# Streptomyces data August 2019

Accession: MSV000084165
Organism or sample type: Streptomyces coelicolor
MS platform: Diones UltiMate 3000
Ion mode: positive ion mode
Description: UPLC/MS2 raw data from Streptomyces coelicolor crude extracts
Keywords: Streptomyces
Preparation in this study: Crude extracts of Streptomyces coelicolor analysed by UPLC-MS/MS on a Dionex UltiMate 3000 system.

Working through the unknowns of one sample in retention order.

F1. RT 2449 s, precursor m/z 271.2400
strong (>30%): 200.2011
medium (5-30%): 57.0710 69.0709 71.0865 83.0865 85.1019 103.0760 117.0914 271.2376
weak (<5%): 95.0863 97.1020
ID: Small ions: 103.0760 C5H11O2+, 85.1019 C6H13+, 83.0865 C6H11+, 71.0865 C5H11+, 69.0709 C5H9+. No confident formula. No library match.

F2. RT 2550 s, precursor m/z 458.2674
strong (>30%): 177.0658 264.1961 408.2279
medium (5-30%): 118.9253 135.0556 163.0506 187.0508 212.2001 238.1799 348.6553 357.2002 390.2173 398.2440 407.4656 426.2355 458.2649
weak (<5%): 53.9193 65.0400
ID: Best ion formula, uncertain: C25H36N3O5+. Another ion of the same compound would help confirm this.

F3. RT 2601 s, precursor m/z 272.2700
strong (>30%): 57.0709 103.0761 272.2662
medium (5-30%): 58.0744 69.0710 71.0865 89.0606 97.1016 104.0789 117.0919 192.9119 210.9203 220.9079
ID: Small ions: 97.1016 C7H13+, 71.0865 C5H11+, 69.0710 C5H9+. No confident formula. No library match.

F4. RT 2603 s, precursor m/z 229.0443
strong (>30%): 86.0067 [C3H4NS+] 144.0446 [C9H6NO+]
medium (5-30%): 229.0431 [precursor]
ID: Tentatively Indothiazinone, O=C(c1nccs1)c1c[nH]c2ccccc12 (C12H8N2OS, [M+H]+). Class: Indoles and derivatives.
Structure candidates for C12H8N2OS [M+H]+, most likely first: 54% Indothiazinone, O=C(c1nccs1)c1c[nH]c2ccccc12 | 46% not listed

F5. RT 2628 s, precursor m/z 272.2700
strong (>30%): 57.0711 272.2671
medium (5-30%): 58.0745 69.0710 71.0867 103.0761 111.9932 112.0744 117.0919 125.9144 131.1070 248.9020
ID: No confident formula. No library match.

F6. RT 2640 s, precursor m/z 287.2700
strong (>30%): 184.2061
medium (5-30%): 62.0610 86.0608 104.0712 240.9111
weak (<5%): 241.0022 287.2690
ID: Small ions: 104.0712 C4H10NO2+, 86.0608 C4H8NO+, 62.0610 C2H8NO+. No confident formula. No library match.

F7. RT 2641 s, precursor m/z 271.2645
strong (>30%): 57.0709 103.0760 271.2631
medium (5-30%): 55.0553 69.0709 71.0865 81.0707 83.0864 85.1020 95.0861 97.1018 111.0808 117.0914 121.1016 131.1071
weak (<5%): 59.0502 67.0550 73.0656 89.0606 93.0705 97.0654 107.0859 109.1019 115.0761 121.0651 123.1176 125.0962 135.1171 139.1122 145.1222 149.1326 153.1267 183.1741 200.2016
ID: Small ions: 115.0761 C6H11O2+, 103.0760 C5H11O2+, 97.1018 C7H13+, 89.0606 C4H9O2+, 85.1020 C6H13+, 83.0864 C6H11+, 73.0656 C4H9O+, 71.0865 C5H11+, 69.0709 C5H9+. No confident formula. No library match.

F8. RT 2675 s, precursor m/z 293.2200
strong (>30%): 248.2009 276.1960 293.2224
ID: Formula candidates: C15H30N2NaO2+ (82% of fragment height). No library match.
